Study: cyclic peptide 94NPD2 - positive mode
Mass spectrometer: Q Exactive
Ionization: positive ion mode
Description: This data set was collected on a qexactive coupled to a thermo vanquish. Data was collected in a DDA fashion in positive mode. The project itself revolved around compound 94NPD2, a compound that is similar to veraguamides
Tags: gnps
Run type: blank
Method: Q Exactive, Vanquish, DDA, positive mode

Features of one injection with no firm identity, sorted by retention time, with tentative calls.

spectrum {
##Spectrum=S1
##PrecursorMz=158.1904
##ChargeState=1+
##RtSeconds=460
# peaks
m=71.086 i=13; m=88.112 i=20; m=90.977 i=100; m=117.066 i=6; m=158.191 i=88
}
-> Ion C10H24N+, likely [M+H]+ of C10H23N; structure open.

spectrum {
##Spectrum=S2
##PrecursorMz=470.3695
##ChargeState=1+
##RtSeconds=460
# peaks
m=64.978 i=7; m=90.977 i=5; m=100.112 i=20 (C6H14N+); m=182.154 i=4 (C11H20NO+); m=209.165 i=23 (C12H21N2O+); m=210.149 i=26 (C12H20NO2+); m=226.192 i=8 (C12H24N3O+); m=326.280 i=5 (C18H36N3O2+ (C6H12N2O2 lost))
m=336.228 i=7; m=435.333 i=24 (C24H43N4O3+ (H2O + NH3 lost)); m=436.335 i=7; m=453.344 i=100 (C24H45N4O4+ (NH3 lost)); m=454.347 i=36; m=455.348 i=4
}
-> Tentatively O=C1CCCCC(=O)NCCCCCCNC(=O)CCCCC(=O)NCCCCCCN1 or a related isomer (C24H44N4O4, [M+NH4]+). Likely class: Lactams. (p = 0.51).
Structure candidates for C24H44N4O4 [M+NH4]+, most likely first: O=C1CCCCC(=O)NCCCCCCNC(=O)CCCCC(=O)NCCCCCCN1, p=0.47; not listed, p=0.53

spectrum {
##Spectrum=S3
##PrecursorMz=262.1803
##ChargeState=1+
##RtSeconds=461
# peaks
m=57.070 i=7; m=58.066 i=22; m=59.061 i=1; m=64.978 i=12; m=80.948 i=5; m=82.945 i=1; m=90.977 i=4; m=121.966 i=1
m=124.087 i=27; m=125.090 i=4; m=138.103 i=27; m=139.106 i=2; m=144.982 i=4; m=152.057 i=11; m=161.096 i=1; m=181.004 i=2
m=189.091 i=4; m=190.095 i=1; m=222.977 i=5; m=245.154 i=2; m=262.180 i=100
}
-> Tentative formulas, best first: C16H24NO2+, score 0.68. Top candidate: [M+H]+ of C16H23NO2. Assuming C16H24NO2+: fragment formulas: 245.154 C16H21O2+, 189.091 C12H13O2+, 161.096 C11H13O+, 58.066 C3H8N+, 57.070 C4H9+.

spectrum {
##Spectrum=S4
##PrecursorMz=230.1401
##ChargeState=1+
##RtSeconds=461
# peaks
m=59.061 i=1 (C2H7N2+ (C10H9N3 lost)); m=64.978 i=1; m=82.065 i=2 (C5H8N+ (C7H8N4 lost)); m=83.060 i=1 (C4H7N2+ (C8H9N3 lost)); m=90.977 i=1; m=107.060 i=3 (C6H7N2+ (C6H9N3 lost)); m=124.087 i=5 (C6H10N3+ (C6H6N2 lost)); m=148.087 i=12 (C8H10N3+ (C4H6N2 lost))
m=149.071 i=5; m=149.082 i=1 (C7H9N4+ (C5H7N lost)); m=149.093 i=1; m=162.998 i=1; m=172.087 i=3 (C10H10N3+ (C2H6N2 lost)); m=184.889 i=5; m=185.889 i=1; m=189.114 i=14 (C10H13N4+ (C2H3N lost))
m=190.098 i=4; m=190.117 i=2; m=213.113 i=2 (C12H13N4+ (NH3 lost)); m=230.140 i=100 (precursor)
}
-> Ion formula probably C12H16N5+. (p = 0.81)

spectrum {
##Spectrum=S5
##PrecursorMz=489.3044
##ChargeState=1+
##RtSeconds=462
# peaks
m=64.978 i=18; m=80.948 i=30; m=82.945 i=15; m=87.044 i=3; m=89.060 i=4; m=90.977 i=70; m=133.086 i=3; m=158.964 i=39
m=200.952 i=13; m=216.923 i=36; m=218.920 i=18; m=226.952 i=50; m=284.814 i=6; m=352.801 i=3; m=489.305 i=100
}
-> Ion formula C24H42N4NaO5+; adduct and structure open. This ion alone may not settle the call. Some main peaks are unassigned, so the spectrum may be mixed.

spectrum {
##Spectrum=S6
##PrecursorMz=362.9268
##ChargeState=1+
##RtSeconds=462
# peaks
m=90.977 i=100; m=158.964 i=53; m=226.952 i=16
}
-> Likely salt cluster ion: C5H5O10Na6+. (p = 0.94)

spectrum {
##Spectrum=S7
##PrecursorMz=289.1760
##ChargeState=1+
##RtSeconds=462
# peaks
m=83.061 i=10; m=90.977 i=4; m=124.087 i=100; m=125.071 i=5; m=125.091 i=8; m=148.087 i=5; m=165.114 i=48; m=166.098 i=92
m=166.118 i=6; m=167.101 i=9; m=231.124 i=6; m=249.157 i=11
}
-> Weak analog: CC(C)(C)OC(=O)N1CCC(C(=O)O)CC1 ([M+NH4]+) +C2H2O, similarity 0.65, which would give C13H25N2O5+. Tentative formulas, best first: C13H25N2O5+, score 0.29.

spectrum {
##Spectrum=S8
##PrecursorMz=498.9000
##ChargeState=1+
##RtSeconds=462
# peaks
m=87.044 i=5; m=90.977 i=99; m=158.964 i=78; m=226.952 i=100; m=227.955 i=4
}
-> Likely salt cluster ion: C7H3O10F6Na6+. (p = 0.96)

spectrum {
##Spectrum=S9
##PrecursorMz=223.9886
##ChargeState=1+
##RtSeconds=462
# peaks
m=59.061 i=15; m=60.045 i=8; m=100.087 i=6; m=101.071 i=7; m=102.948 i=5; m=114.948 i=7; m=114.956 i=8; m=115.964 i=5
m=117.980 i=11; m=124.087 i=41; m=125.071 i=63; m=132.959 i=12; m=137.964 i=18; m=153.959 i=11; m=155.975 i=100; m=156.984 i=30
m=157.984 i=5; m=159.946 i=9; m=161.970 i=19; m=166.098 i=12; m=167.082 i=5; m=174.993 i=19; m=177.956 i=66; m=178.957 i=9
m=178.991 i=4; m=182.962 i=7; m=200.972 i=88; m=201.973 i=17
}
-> Reads as inorganic or metal-containing ion. (p = 0.80)

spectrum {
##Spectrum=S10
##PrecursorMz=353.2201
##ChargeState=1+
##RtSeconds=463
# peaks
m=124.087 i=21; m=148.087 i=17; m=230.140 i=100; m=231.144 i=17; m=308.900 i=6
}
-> Likely magnesium adduct ion: MgC13H35N3O4S+. (p = 0.71)

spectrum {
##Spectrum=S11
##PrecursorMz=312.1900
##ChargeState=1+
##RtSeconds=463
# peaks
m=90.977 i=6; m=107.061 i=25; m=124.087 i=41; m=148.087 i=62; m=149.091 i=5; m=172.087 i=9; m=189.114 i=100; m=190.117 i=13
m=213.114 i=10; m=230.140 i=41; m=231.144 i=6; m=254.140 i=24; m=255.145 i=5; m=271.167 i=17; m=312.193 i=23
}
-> Tentative formulas, best first: C15H26N3O4+, score 0.44.

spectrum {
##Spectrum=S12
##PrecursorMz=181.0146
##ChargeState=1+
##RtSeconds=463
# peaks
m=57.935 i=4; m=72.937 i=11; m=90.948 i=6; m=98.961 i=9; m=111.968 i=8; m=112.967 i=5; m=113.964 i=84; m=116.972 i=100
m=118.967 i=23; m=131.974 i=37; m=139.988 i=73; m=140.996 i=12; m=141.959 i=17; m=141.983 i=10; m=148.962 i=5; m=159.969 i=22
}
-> Reads as inorganic or metal-containing ion. (p = 0.80)

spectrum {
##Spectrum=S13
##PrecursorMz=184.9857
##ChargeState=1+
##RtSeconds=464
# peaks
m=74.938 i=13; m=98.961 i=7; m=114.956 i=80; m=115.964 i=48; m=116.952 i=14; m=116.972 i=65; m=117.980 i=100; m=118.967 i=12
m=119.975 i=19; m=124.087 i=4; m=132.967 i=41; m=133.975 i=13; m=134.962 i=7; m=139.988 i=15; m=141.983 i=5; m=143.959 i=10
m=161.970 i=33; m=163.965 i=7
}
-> Reads as inorganic or metal-containing ion. (p = 0.80)

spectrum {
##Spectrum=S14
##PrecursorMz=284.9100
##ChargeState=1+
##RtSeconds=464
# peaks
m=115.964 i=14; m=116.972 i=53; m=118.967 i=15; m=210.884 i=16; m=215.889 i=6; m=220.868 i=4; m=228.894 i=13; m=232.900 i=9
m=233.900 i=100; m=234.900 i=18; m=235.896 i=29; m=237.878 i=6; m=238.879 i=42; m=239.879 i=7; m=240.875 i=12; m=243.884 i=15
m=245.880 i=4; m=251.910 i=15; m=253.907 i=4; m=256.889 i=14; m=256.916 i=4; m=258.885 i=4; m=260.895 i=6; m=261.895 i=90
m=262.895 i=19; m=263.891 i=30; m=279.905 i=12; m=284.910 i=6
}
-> Reads as inorganic or metal-containing ion. (p = 0.80)

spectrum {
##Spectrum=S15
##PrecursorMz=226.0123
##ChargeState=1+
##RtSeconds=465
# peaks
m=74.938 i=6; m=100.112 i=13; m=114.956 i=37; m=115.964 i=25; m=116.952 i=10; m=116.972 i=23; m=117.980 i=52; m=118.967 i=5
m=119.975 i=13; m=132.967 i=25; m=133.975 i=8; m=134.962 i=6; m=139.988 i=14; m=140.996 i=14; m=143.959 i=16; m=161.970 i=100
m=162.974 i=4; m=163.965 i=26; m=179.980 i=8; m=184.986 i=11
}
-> Reads as inorganic or metal-containing ion. (p = 0.80)

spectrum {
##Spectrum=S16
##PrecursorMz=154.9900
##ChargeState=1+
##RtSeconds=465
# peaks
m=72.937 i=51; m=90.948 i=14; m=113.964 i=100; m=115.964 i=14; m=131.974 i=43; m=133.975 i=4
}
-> Reads as inorganic or metal-containing ion. (p = 0.80)

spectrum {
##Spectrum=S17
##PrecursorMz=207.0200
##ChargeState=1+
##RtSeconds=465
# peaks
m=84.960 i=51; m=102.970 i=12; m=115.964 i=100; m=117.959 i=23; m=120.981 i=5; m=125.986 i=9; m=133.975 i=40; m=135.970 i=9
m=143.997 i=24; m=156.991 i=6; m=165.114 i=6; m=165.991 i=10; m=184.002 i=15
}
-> Reads as inorganic or metal-containing ion. (p = 0.80)

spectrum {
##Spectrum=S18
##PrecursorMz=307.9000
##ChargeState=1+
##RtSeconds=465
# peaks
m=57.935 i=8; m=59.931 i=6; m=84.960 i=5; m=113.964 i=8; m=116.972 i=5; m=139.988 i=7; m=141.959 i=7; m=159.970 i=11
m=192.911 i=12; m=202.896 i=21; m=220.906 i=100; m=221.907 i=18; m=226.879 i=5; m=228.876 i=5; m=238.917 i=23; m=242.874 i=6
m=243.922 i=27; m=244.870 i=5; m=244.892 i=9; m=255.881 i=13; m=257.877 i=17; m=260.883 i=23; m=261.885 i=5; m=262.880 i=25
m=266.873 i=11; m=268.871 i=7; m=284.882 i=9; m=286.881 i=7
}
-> Reads as inorganic or metal-containing ion. (p = 0.80)

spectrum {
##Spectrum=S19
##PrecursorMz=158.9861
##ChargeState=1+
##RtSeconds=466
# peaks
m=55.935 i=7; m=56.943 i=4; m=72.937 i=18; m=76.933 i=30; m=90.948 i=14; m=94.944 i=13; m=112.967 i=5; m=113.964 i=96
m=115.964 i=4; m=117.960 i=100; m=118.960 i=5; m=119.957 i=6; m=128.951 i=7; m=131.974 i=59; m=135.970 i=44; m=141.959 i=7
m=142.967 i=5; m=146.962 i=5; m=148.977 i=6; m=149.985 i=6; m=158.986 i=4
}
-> Reads as inorganic or metal-containing ion. (p = 0.80)
